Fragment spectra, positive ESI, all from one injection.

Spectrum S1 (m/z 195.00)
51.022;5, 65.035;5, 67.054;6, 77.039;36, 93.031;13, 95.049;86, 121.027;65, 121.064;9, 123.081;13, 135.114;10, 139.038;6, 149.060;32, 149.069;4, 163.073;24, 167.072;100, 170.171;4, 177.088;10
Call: Unknown. RT = 14.9 min

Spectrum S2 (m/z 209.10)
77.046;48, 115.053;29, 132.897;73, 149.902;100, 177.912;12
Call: Likely inorganic or metal-containing ion. A better scan would help confirm this. RT = 14.9 min

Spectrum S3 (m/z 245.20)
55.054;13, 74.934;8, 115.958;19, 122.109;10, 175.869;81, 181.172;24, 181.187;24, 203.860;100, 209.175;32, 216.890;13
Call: Likely inorganic or metal-containing ion. A better scan would help confirm this. RT = 14.9 min

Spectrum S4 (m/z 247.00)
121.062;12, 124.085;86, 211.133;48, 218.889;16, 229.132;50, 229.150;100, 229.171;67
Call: Likely inorganic or metal-containing ion. A better scan would help confirm this. RT = 14.9 min

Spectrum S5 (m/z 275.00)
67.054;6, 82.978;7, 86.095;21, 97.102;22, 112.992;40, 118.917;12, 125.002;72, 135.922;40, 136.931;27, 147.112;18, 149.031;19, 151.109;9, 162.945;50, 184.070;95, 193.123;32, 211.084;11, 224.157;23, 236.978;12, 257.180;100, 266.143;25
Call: By mass alone: 67.054 C5H7+. RT = 14.9 min

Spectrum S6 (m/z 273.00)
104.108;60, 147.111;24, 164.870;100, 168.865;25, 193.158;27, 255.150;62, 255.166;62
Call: Likely inorganic or metal-containing ion. A better scan would help confirm this. RT = 14.9 min

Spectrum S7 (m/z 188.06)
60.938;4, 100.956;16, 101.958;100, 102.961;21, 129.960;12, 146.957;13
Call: Likely inorganic or metal-containing ion. RT = 14.9 min

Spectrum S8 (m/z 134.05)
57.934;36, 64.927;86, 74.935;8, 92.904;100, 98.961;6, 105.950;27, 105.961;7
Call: Likely inorganic or metal-containing ion. RT = 14.9 min

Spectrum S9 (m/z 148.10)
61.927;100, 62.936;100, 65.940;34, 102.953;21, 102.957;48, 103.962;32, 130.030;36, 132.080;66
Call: Likely inorganic or metal-containing ion. A better scan would help confirm this. RT = 14.9 min

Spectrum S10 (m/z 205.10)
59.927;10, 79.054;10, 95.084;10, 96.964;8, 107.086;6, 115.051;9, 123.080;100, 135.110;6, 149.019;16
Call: By mass alone: 115.051 C4H7N2O2+, 79.054 C6H7+. RT = 14.9 min

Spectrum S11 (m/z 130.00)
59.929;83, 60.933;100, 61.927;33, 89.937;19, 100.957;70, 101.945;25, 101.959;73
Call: Likely inorganic or metal-containing ion. RT = 14.9 min

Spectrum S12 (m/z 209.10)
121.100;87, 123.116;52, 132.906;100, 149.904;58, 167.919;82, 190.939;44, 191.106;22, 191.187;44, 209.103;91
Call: Likely inorganic or metal-containing ion. A better scan would help confirm this. RT = 14.9 min

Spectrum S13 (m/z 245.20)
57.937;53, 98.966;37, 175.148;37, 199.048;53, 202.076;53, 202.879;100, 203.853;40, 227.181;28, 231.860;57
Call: Likely inorganic or metal-containing ion. A better scan would help confirm this. RT = 14.9 min

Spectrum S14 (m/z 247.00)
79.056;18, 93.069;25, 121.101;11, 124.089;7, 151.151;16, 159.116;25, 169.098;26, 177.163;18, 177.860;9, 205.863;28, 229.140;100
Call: Likely inorganic or metal-containing ion. A better scan would help confirm this. RT = 14.9 min

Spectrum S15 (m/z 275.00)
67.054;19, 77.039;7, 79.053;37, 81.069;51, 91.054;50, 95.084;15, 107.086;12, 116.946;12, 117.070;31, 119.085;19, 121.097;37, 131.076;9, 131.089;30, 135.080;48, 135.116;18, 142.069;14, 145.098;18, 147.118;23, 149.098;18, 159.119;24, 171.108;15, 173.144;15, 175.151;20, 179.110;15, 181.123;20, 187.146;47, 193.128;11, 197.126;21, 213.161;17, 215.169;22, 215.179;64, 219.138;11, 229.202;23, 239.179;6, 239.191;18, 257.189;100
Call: By mass alone: 67.054 C5H7+. RT = 14.9 min

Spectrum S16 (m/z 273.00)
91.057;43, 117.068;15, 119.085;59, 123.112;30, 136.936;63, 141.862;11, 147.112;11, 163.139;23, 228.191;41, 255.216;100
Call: Likely inorganic or metal-containing ion. A better scan would help confirm this. RT = 14.9 min

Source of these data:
Source: Mus musculus
MS platform: ABI Sciex 5600 TripleTOF
Genotype: Ahr heterozygous (Ahr+/-)
Material: serum
Treatment: none (chow diet)
Run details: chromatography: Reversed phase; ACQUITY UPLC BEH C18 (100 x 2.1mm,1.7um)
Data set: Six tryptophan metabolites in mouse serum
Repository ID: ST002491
